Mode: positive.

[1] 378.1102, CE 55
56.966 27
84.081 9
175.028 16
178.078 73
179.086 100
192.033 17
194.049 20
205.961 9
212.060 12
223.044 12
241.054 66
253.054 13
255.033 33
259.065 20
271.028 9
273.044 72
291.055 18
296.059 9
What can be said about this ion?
Composition C20H21KNO4+; not identified further. Another ion of the same compound would help confirm this. Observed at 561 s.

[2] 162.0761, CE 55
52.993 1
55.055 27 C4H7+
65.922 2
72.082 100 C4H10N+ valine immonium
74.024 2
78.076 1
78.083 1
95.050 2
98.061 23 C5H8NO+
103.055 2
116.071 17 C5H10NO2+
121.065 2
135.044 2
138.034 5
What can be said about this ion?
Likely 2-(carboxyamino)-3-methylbutanoic acid, CC(C)C(NC(=O)O)C(=O)O (C6H11NO4, [M+H]+). Estimated probability 0.71. Observed at 561 s.
Possible structures for C6H11NO4 [M+H]+ (probability): 71% 2-(carboxyamino)-3-methylbutanoic acid, CC(C)C(NC(=O)O)C(=O)O; 29% something else

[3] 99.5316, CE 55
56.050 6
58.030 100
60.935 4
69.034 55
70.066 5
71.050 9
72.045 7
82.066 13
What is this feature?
Not annotated. The spectrum may be mixed. Observed at 562 s.

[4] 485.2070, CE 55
70.066 25 C4H8N+
73.029 1
93.070 1
102.092 2
103.055 2
116.071 27 C5H10NO2+
120.081 35 C8H10N+
121.084 1
146.060 3
178.078 43 C14H10+•
179.086 100 C14H11+
180.089 7
283.263 2
What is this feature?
Likely O=C(NC(Cc1ccccc1)C(=O)N1CCCC1C(=O)O)OCC1c2ccccc2-c2ccccc21 or a close isomer (C29H28N2O5, [M+H]+). Estimated probability 0.72. Observed at 563 s.
Possible structures for C29H28N2O5 [M+H]+ (probability): 72% O=C(NC(Cc1ccccc1)C(=O)N1CCCC1C(=O)O)OCC1c2ccccc2-c2ccccc21; 4% C=CCC(NC(=O)C(Cc1ccccc1)NC(=O)OCC1c2ccccc2-c2ccccc21)C(=O)O; 24% something else

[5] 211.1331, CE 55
56.966 14
67.055 7 C5H7+
69.071 7 C5H9+
81.070 3 C6H9+
90.948 4
91.055 5 C7H7+
95.050 7 C6H7O+
95.086 17 C7H11+
105.070 4 C8H9+
109.065 4 C7H9O+
127.039 3 C6H7O3+
133.954 5
140.047 19 C7H8O3+•
178.078 27
179.086 26
180.089 8
183.138 4 C11H19O2+
211.133 100 C12H19O3+ precursor
Identity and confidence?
Likely formula C12H18O3 ([M+H]+, ion C12H19O3+). Estimated probability 0.99. Observed at 563 s.

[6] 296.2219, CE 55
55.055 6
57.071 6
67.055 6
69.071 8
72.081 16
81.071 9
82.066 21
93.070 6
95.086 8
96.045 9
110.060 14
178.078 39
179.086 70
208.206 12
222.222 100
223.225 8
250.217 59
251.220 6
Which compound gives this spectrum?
Composition C17H30NO3+; not identified further. Observed at 563 s.

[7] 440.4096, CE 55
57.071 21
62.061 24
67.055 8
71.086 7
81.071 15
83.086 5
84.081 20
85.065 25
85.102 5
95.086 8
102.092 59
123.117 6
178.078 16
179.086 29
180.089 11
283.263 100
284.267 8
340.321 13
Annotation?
Likely formula C27H53NO3 ([M+H]+, ion C27H54NO3+). Observed at 564 s.

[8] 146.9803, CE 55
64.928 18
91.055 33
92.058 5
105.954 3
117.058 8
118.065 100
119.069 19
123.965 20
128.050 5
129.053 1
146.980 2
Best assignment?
Unknown. Observed at 566 s.

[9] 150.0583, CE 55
56.050 100 C3H6N+
61.011 74 C2H5S+
65.039 24 C5H5+
67.936 7
74.024 11 C2H4NO2+
74.061 7 C3H8NO+
87.027 18 C4H7S+
93.034 11
100.025 8
102.056 15 C4H8NO2+
104.053 34 C4H10NS+
105.963 18
111.045 12
121.029 41
121.040 13
122.032 8
133.032 31 C5H9O2S+
150.055 6
Annotation?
[M+H]+ of C5H11NO2S; best candidate, uncertain: Methionine, CSCCC(N)C(=O)O. Estimated probability 0.70. Observed at 567 s.
Possible structures for C5H11NO2S [M+H]+ (probability): 70% Methionine, CSCCC(N)C(=O)O; 30% something else

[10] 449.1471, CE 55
60.894 7
101.974 5
125.071 6 C6H9N2O+
134.097 10 C9H12N+
178.078 53 C14H10+•
179.086 100 C14H11+ (*CC1c2ccccc2-c2ccccc21)
180.089 26
255.759 6
What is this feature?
Likely O=C(NC(Cc1c[nH]c2ccccc12)C(=O)O)OCC1c2ccccc2-c2ccccc21 (C26H22N2O4, [M+Na]+). Another ion of the same compound would help confirm this. Estimated probability 0.84. Observed at 568 s.

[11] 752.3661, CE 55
70.066 100 C4H8N+
71.069 2
120.081 2
127.087 2
165.070 8 C13H9+
166.079 1
178.078 12 C14H10+•
179.086 34 C14H11+
180.089 3
229.155 3
239.016 2
268.990 1
269.026 1
What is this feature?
Tentative composition C42H50N5O8+. Another ion of the same compound would help confirm this. Estimated probability 0.66. Observed at 568 s.

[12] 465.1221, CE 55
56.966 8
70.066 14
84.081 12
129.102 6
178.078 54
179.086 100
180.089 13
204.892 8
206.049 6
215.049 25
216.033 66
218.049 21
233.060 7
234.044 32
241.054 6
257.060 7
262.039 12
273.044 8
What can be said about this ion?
Small ions: 129.102 C6H13N2O+, 84.081 C5H10N+. Observed at 569 s.

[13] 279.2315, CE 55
55.055 15 C4H7+
57.071 19 C4H9+
67.055 81 C5H7+
69.071 18 C5H9+
79.055 26 C6H7+
81.071 98 C6H9+
91.055 13 C7H7+
93.071 21 C7H9+
95.086 66 C7H11+
107.086 19 C8H11+
109.102 17 C8H13+
121.102 14 C9H13+
133.101 9 C10H13+
149.024 100
165.070 9
185.071 12
203.031 24
257.001 10
What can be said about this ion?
Composition C18H31O2+; not identified further. Likely class: Fatty Acyls. Estimated probability 1.00. Observed at 569 s.

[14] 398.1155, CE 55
53.021 12
113.902 13
115.946 14
119.086 50 C9H11+
145.050 13
153.955 13
158.958 11
178.078 58 C14H10+•
179.086 100 C14H11+
180.089 22
304.877 34
355.341 14
What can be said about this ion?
Likely formula C23H21NO3 ([M+K]+, ion C23H21KNO3+). Likely class: Fluorenes. Another ion of the same compound would help confirm this. Estimated probability 0.90. Observed at 570 s.

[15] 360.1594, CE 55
91.055 4
93.070 10 C7H9+
103.055 4 C8H7+
121.065 41 C8H9O+
122.069 15
165.070 13 C13H9+
166.073 7
177.070 4
178.078 62 C14H10+•
179.087 81 C14H11+
180.089 100
180.130 3
181.092 9
206.034 8
206.046 6
263.006 3
304.874 7
334.836 3
Identity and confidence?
Composition C23H22NO3+; not identified further. This scan alone may not settle the call. Estimated probability 0.94. Observed at 570 s.

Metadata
Organism or sample type: Bacteroides fragilis
Instrument: Thermo Q-Exactive HF
Strain: ATCC 25285
Treatment: 13C-labelled inulin tracer
Method: Fmoc-derivatization-LC-HRMS
Material: microbial cells
Time: 24 h
Run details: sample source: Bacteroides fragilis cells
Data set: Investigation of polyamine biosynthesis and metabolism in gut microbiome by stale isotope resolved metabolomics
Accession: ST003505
